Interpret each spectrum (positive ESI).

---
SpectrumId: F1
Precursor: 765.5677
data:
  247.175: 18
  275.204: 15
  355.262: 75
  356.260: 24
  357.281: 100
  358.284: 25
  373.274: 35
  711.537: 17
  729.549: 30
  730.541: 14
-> The ion is C48H77O7+. It comes off at 402 s.

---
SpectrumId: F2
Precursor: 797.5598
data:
  335.238: 22  # C24H31O+
  353.249: 43
  355.262: 58  # C24H35O2+
  371.258: 31  # C24H35O3+
  743.527: 72  # C48H71O6+ (3 H2O lost)
  744.529: 37  # C48H72O6+•
  761.537: 100  # C48H73O7+ (2 H2O lost)
  762.535: 48
  763.547: 19
  795.544: 56
-> Best ion formula, uncertain: C48H77O9+. It comes off at 338 s.
Possible structures for C48H76O9 [M+H]+ (probability): CC(CCC(=O)OC1CCC2(C)C(C1)CC(O)C1C2CC(O)C2(C)C(C(C)CCC(=O)O)CCC12)C1CCC2C3C(=O)CC4CC(O)CCC4(C)C3CC(O)C12C (in silico), p=0.19 | other, p=0.81

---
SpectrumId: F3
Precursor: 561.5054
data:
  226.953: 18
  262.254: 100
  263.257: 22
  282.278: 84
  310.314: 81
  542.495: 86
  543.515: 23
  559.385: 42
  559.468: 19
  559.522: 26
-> Best ion formula, uncertain: C36H66NO3+. The selected precursor is its M+1 isotope peak. It comes off at 541 s.

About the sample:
Organism or sample type: Homo sapiens
Acquired on: impact
Sample: extract: ethanol-water (9:1); clinical group: healthy; time: day 12; material: feces; method: C18 reverse phase, ESI positive, Maxis Impact HD
Study: Malawi Legume Study
MassIVE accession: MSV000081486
